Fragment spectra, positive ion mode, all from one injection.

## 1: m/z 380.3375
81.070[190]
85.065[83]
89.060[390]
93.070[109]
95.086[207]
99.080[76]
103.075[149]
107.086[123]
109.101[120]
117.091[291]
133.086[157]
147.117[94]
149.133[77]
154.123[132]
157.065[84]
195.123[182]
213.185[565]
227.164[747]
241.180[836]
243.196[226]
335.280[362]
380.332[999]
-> Neutral losses: C2H7N to 335.280. Small ions: 154.123 C9H16NO+, 149.133 C11H17+, 147.117 C11H15+, 133.086 C6H13O3+, 117.091 C6H13O2+, 109.101 C8H13+, 107.086 C8H11+, 103.075 C5H11O2+, 99.080 C6H11O+, 95.086 C7H11+, 93.070 C7H9+, 89.060 C4H9O2+, 85.065 C5H9O+, 81.070 C6H9+. No confident formula. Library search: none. Eluted at 10.5 min.

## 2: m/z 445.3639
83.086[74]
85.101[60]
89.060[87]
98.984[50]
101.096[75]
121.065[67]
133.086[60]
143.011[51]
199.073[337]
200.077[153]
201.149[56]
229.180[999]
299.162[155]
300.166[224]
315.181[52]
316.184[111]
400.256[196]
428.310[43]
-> Ion formula probably C24H49N2O5+. Another ion of the same compound would help confirm this. Eluted at 10.5 min.

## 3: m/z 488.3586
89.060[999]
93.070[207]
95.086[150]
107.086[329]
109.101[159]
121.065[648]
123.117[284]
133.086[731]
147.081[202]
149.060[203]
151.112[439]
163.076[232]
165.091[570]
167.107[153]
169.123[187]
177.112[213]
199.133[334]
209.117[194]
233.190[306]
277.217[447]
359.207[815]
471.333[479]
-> [M+NH4]+ of C26H46O7; best candidate, uncertain: CC(C)(C)CC(C)(C)c1ccc(OCCOCCOCCOCCOCCOCCO)cc1. Likely class: Benzene and substituted derivatives. Estimated probability 0.50. Eluted at 10.5 min.
Chance of each structure for C26H46O7 [M+NH4]+: CC(C)(C)CC(C)(C)c1ccc(OCCOCCOCCOCCOCCOCCO)cc1: 50% | something else: 50%
Peak assignments: 471.333: C26H47O7+ (loss of NH3) | 359.207: C18H31O7+ (loss of C8H19N) | 233.190: C16H25O+ | 209.117: C12H17O3+ | 199.133: C11H19O3+ | 169.123: C10H17O2+ | 167.107: C10H15O2+ | 165.091: C10H13O2+ | 163.076: C10H11O2+ | 151.112: C10H15O+ | 149.060: C9H9O2+ | 147.081: C10H11O+ | 123.117: C9H15+ | 121.065: C8H9O+ | 109.101: C8H13+ | 107.086: C8H11+ | 95.086: C7H11+ | 93.070: C7H9+

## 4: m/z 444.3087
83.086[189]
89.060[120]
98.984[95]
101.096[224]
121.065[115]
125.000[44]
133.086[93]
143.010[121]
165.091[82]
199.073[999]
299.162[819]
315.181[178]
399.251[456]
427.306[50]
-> Ion C20H47NO7P+, likely [M+NH4]+ of C20H43O7P; structure open. This scan alone may not settle the call. Estimated probability 0.79. Eluted at 10.5 min.
Peak assignments: 399.251: C18H40O7P+ (loss of C2H7N) | 299.162: C12H28O6P+ (loss of C8H19NO) | 199.073: C6H16O5P+ | 165.091: C10H13O2+ | 143.010: C2H8O5P+ | 133.086: C6H13O3+ | 125.000: C2H6O4P+ | 121.065: C8H9O+ | 101.096: C6H13O+ | 98.984: H4O4P+ | 89.060: C4H9O2+ | 83.086: C6H11+

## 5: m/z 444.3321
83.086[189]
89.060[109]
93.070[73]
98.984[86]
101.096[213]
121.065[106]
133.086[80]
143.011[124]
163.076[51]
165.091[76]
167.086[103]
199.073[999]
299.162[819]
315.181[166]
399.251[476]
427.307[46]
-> Ion C24H46NO6+, likely [M+NH4]+ of C24H42O6; structure open. Some main peaks are unassigned, so the spectrum may be mixed. Eluted at 10.5 min.

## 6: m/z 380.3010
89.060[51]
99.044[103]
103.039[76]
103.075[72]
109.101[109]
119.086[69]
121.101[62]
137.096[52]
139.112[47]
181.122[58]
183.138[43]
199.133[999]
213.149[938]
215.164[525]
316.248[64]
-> Ion C19H42NO6+, likely [M+NH4]+ of C19H38O6; structure open. Some main peaks are unassigned, so the spectrum may be mixed. Eluted at 10.5 min.

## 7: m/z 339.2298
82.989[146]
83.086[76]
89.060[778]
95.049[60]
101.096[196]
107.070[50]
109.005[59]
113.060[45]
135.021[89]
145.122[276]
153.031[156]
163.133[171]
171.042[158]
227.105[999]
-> Ion formula probably C16H36O5P+. Likely class: Organooxygen compounds. Estimated probability 0.88. Eluted at 10.5 min.
Peak assignments: 227.105: C8H20O5P+ (loss of C8H16) | 171.042: C4H12O5P+ (loss of C12H24) | 153.031: C4H10O4P+ (loss of C12H26O) | 145.122: C8H17O2+ (loss of C8H19O3P) | 135.021: C4H8O3P+ | 113.060: C6H9O2+ | 109.005: C2H6O3P+ | 101.096: C6H13O+ | 95.049: C6H7O+ | 89.060: C4H9O2+ | 83.086: C6H11+ | 82.989: H4O3P+

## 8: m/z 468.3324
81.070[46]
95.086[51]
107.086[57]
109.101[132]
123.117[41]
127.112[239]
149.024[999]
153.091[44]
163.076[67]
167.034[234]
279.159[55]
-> Ion formula probably C26H46NO6+. Estimated probability 0.69. Eluted at 10.5 min.
Peak assignments: 279.159: C16H23O4+ (loss of C10H23NO2) | 167.034: C8H7O4+ | 163.076: C10H11O2+ | 153.091: C9H13O2+ | 149.024: C8H5O3+ | 127.112: C8H15O+ | 123.117: C9H15+ | 109.101: C8H13+ | 107.086: C8H11+ | 95.086: C7H11+ | 81.070: C6H9+

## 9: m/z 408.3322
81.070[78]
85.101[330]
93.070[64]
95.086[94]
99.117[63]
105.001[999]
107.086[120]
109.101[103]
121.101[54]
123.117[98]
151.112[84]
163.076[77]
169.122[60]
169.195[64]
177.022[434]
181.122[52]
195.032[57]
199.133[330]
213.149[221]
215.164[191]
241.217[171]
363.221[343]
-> Ion formula C21H46NO6+; adduct and structure open. This scan alone may not settle the call. Eluted at 10.5 min.

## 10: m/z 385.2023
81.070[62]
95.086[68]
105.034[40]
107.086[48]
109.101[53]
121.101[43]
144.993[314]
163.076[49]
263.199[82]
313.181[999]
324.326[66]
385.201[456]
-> Ion formula probably C18H34NaO5S+. Estimated probability 0.71. Eluted at 10.5 min.
Chance of each structure for C18H34O5S [M+Na]+: CCCCCCCCCCCCOC(=O)CCS(=O)CCC(=O)O (in silico): 13% | something else: 87%
Peak assignments: 385.201: precursor | 313.181: C15H30NaO3S+ (loss of C3H4O2) | 263.199: C15H28NaO2+ (loss of C3H6O3S) | 163.076: C10H11O2+ | 144.993: C3H6NaO3S+ | 121.101: C9H13+ | 109.101: C8H13+ | 107.086: C8H11+ | 105.034: C7H5O+ | 95.086: C7H11+ | 81.070: C6H9+

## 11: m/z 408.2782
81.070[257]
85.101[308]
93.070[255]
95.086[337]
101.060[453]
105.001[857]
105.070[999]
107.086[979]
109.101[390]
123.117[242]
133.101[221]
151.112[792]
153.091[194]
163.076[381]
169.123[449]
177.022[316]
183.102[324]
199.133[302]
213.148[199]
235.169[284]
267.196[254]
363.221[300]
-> Ion C20H42NO5S+, likely [M+NH4]+ of C20H38O5S; structure open. This scan alone may not settle the call. Estimated probability 0.81. Eluted at 10.6 min.
Peak assignments: 363.221: C18H35O5S+ (loss of C2H7N) | 213.148: C12H21O3+ (loss of C8H21NO2S) | 199.133: C11H19O3+ | 183.102: C10H15O3+ | 177.022: C6H9O4S+ | 169.123: C10H17O2+ | 163.076: C10H11O2+ | 153.091: C9H13O2+ | 151.112: C10H15O+ | 133.101: C10H13+ | 123.117: C9H15+ | 109.101: C8H13+ | 107.086: C8H11+ | 105.070: C8H9+ | 105.001: C3H5O2S+ | 101.060: C5H9O2+ | 95.086: C7H11+ | 93.070: C7H9+ | 85.101: C6H13+ | 81.070: C6H9+

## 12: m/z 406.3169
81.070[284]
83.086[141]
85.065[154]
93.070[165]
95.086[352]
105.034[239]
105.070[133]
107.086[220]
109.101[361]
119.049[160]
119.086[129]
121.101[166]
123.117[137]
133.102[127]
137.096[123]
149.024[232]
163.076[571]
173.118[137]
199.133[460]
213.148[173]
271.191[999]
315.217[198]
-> Ion C21H44NO6+, likely [M+NH4]+ of C21H40O6; structure open. Estimated probability 0.90. Eluted at 10.6 min.
Chance of each structure for C21H40O6 [M+NH4]+: CCCCOCCOCCOC(=O)CCCCCCCCCCCC(=O)O (in silico): 16% | something else: 84%
Peak assignments: 213.148: C12H21O3+ (loss of C9H23NO3) | 199.133: C11H19O3+ | 173.118: C9H17O3+ | 163.076: C10H11O2+ | 137.096: C9H13O+ | 133.102: C10H13+ | 123.117: C9H15+ | 121.101: C9H13+ | 119.086: C9H11+ | 119.049: C8H7O+ | 109.101: C8H13+ | 107.086: C8H11+ | 105.070: C8H9+ | 105.034: C7H5O+ | 95.086: C7H11+ | 93.070: C7H9+ | 85.065: C5H9O+ | 83.086: C6H11+ | 81.070: C6H9+

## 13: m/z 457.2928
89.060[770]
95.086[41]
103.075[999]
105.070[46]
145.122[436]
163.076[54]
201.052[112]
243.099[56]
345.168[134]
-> Small ions: 145.122 C8H17O2+, 103.075 C5H11O2+, 89.060 C4H9O2+. Formula candidates: C21H46O8P+ 0.16. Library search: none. Eluted at 10.6 min.

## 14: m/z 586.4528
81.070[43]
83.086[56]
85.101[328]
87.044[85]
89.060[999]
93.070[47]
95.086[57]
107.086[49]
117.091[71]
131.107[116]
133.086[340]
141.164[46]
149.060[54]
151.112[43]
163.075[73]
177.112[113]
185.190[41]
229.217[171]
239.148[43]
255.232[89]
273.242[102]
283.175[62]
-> Tentatively CCCCCCCCCCCOCCOCCOCCOCCOCCOCCOCCOCCOCCO or a related isomer (C29H60O10, [M+NH4]+). Likely class: Organooxygen compounds. Estimated probability 0.51. Eluted at 10.6 min.
Peak assignments: 283.175: C12H27O7+ | 273.242: C16H33O3+ | 255.232: C16H31O2+ | 239.148: C10H23O6+ | 229.217: C14H29O2+ | 185.190: C12H25O+ | 177.112: C8H17O4+ | 163.075: C10H11O2+ | 151.112: C10H15O+ | 149.060: C9H9O2+ | 141.164: C10H21+ | 133.086: C6H13O3+ | 131.107: C7H15O2+ | 117.091: C6H13O2+ | 107.086: C8H11+ | 95.086: C7H11+ | 93.070: C7H9+ | 89.060: C4H9O2+ | 87.044: C4H7O2+ | 85.101: C6H13+ | 83.086: C6H11+ | 81.070: C6H9+

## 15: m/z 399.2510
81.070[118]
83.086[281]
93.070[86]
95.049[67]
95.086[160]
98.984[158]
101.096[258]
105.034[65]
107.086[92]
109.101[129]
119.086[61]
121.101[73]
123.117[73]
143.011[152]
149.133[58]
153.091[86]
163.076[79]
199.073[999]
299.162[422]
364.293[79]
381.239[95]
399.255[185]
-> [M+H]+ of C18H39O7P, probably Tri(butoxyethyl)phosphate, CCCCOCCOP(=O)(OCCOCCCC)OCCOCCCC. Likely class: Organic phosphoric acids and derivatives. Estimated probability 0.78. Eluted at 10.6 min.
Chance of each structure for C18H39O7P [M+H]+: Tri(butoxyethyl)phosphate, CCCCOCCOP(=O)(OCCOCCCC)OCCOCCCC: 78% | tris(6-hydroxyhexyl) phosphate, O=P(OCCCCCCO)(OCCCCCCO)OCCCCCCO: 11% | tris(3-hydroxyhexyl) phosphate, CCCC(O)CCOP(=O)(OCCC(O)CCC)OCCC(O)CCC: 3% | something else: 8%
Peak assignments: 399.255: precursor | 299.162: C12H28O6P+ (loss of C6H12O) | 199.073: C6H16O5P+ | 163.076: C10H11O2+ | 153.091: C9H13O2+ | 149.133: C11H17+ | 143.011: C2H8O5P+ | 123.117: C9H15+ | 121.101: C9H13+ | 119.086: C9H11+ | 109.101: C8H13+ | 107.086: C8H11+ | 105.034: C7H5O+ | 101.096: C6H13O+ | 98.984: H4O4P+ | 95.086: C7H11+ | 95.049: C6H7O+ | 93.070: C7H9+ | 83.086: C6H11+ | 81.070: C6H9+

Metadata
Source given for the study: environmental samples
Mass spectrometer: Q Exactive
Study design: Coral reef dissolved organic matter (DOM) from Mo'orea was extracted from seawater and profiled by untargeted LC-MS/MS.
Method: Q Exactive LC-MS/MS, PPL extract
Setting: coral reef, Mo'orea
Material: seawater DOM (PPL extract)
Study: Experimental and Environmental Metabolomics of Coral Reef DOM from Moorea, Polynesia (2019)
